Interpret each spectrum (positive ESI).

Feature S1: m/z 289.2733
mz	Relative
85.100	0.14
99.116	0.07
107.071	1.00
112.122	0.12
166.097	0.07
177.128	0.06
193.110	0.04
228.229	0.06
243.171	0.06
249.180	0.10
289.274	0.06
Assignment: Peaks explained: 107.071 C4H11O3+, 99.116 C7H15+, 85.100 C6H13+. Ion formula probably C17H37O3+. Retention 427 s.
Structure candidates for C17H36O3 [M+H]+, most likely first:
- 2-(2-tridecan-5-yloxyethoxy)ethanol, CCCCCCCCC(CCCC)OCCOCCO (5%)
- 2-(2-tridecoxyethoxy)ethanol, CCCCCCCCCCCCCOCCOCCO (4%)
- 2-(2-tridecan-6-yloxyethoxy)ethanol, CCCCCCCC(CCCCC)OCCOCCO (4%)
- 2-[2-(7-ethylundecan-5-yloxy)ethoxy]ethanol, CCCCC(CC)CC(CCCC)OCCOCCO (4%)
- none of these (83%)

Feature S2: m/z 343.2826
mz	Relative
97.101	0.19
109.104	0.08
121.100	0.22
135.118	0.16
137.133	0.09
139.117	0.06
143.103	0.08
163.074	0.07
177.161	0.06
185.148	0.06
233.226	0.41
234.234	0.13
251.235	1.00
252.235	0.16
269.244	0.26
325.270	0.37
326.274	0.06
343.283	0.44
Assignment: Fragments: 251.235 C17H31O+, 233.226 C17H29+, 137.133 C10H17+, 135.118 C10H15+, 121.100 C9H13+, 97.101 C7H13+. Ion C20H39O4+, likely [M+H]+ of C20H38O4; structure open. Retention 428 s.

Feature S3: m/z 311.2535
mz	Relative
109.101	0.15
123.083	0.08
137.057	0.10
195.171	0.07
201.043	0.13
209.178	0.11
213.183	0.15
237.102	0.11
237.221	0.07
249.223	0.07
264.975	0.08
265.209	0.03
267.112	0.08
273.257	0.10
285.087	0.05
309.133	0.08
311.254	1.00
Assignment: Ion formula probably C17H36NaO3+. Another ion of the same compound would help confirm this. Retention 428 s.

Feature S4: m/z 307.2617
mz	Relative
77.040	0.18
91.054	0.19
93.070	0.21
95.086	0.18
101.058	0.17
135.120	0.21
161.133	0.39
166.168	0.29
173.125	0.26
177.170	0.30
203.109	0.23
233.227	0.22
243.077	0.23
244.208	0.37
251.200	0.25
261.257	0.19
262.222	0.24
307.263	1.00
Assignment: Losses from the precursor: CH2O2 to 261.257, C4H8 to 251.200. Assigned ions: 251.200 C16H27O2+, 233.227 C17H29+, 161.133 C12H17+. Ion formula probably C20H35O2+. Retention 428 s.

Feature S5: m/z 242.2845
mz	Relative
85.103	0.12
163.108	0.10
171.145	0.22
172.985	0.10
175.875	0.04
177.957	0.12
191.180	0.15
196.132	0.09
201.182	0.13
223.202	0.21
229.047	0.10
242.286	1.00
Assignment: Ion formula probably C16H36N+. Some main peaks are unassigned, so the spectrum may be mixed. Retention 430 s.

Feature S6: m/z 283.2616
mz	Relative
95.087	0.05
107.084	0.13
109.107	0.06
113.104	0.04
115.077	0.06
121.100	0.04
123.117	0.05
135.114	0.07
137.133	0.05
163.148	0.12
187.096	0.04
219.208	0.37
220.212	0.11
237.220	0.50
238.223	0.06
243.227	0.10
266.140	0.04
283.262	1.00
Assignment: Losses from the precursor: C2H6O to 237.220. Ion formula C18H35O2+; adduct and structure open. This scan alone may not settle the call. Retention 431 s.

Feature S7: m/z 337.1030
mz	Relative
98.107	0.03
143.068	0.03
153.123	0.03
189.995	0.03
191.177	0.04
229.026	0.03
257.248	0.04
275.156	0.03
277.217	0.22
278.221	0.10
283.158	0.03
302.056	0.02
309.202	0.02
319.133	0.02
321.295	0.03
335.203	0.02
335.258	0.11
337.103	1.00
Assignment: Ion formula C18H18NaO5+; adduct and structure open. Another ion of the same compound would help confirm this. Retention 431 s.

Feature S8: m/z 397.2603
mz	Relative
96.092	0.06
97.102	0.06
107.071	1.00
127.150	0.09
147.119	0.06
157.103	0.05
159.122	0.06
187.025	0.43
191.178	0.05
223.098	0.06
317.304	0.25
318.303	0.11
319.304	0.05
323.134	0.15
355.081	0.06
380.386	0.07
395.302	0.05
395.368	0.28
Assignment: Losses from the precursor: SO3 to 317.304. Ion formula probably C19H41O6S+. This scan alone may not settle the call. Retention 431 s.
Structure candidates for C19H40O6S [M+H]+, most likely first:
- CCCCCCCCCCCC(CCS(=O)(=O)O)COCCOCCO (27%)
- none of these (73%)

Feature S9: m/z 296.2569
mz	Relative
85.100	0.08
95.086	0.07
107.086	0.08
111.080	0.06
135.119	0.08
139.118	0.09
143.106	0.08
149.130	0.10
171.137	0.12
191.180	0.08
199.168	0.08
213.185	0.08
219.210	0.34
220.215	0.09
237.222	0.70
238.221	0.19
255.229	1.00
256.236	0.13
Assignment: Ion formula C18H34NO2+; adduct and structure open. Another ion of the same compound would help confirm this. Some main peaks are unassigned, so the spectrum may be mixed. Retention 432 s.

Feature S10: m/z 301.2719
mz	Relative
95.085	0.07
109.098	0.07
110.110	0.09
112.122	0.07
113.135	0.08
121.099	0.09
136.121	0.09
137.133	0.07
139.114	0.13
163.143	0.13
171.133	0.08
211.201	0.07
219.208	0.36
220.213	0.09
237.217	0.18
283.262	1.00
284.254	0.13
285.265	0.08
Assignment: Losses from the precursor: H2O to 283.262. Fragment formulas: 283.262 C18H35O2+, 137.133 C10H17+, 95.085 C7H11+. Ion formula probably C18H37O3+. Class: Fatty Acyls. Retention 433 s.
Structure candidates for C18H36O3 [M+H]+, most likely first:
- 2-hydroxyoctadecanoate, CCCCCCCCCCCCCCCCC(O)C(=O)O (10%)
- 7-hydroxyoctadecanoic acid, CCCCCCCCCCCC(O)CCCCCC(=O)O (6%)
- 8-hydroxyoctadecanoic acid, CCCCCCCCCCC(O)CCCCCCC(=O)O (4%)
- none of these (80%)

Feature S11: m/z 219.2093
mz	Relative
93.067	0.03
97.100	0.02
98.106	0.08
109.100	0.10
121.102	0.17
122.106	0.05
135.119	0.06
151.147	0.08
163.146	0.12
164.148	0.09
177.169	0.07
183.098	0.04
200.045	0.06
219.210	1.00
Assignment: Losses from the precursor: C4H8 to 163.146, C5H8 to 151.147. Main product ions: 151.147 C11H19+, 121.102 C9H13+, 109.100 C8H13+. Ion formula probably C16H27+. Retention 433 s.

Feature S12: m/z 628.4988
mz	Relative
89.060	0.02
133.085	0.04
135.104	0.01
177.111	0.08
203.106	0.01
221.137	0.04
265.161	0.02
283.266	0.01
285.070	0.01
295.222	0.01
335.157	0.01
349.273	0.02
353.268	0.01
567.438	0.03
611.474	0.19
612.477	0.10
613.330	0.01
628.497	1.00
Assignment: Losses from the precursor: NH3 to 611.474. Fragment formulas: 611.474 C32H67O10+, 265.161 C19H21O+, 221.137 C10H21O5+, 177.111 C8H17O4+, 133.085 C6H13O3+, 89.060 C4H9O2+. [M+NH4]+ of C32H66O10; a weak lead is CCCCCCCCCCCCCCOCCOCCOCCOCCOCCOCCOCCOCCOCCO or something close to it. Retention 439 s.
Structure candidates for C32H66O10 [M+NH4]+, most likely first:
- CCCCCCCCCCCCCCOCCOCCOCCOCCOCCOCCOCCOCCOCCO (55%)
- none of these (45%)

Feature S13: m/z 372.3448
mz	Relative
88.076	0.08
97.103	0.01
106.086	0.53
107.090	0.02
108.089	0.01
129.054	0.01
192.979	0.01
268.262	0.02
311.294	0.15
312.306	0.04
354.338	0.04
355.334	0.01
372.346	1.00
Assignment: Assigned ions: 354.338 C22H44NO2+, 311.294 C20H39O2+, 106.086 C4H12NO2+, 88.076 C4H10NO+. [M+H]+ of C22H45NO3; probably N,N-bis(2-hydroxyethyl)octadecanamide, CCCCCCCCCCCCCCCCCC(=O)N(CCO)CCO or a near isomer. Class: Fatty Acyls. Retention 440 s.
Structure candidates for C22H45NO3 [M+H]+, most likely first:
- N,N-bis(2-hydroxyethyl)octadecanamide, CCCCCCCCCCCCCCCCCC(=O)N(CCO)CCO (75%)
- none of these (25%)

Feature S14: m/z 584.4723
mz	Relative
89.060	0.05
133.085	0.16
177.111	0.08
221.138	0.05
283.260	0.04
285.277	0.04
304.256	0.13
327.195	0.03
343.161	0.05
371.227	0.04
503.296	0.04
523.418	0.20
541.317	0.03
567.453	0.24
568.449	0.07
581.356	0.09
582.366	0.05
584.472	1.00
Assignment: Fragments: 523.418 C28H59O8+, 177.111 C8H17O4+, 133.085 C6H13O3+. Ion formula probably C30H66NO9+. Retention 441 s.

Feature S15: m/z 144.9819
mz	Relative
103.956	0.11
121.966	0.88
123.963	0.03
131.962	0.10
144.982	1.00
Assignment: Ion formula probably C5H2N2NaS+. This scan alone may not settle the call. Some main peaks are unassigned, so the spectrum may be mixed. Retention 442 s.

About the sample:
Organism: Homo sapiens
Mass spectrometer: maXis
Study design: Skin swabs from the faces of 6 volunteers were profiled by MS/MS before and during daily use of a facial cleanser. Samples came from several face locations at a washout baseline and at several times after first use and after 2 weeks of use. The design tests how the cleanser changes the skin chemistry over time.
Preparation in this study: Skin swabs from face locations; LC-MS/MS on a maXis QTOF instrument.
Time: day 14, 84 hours after use
Treatment: Colgate facial cleanser
Material: facial skin swab
Dataset: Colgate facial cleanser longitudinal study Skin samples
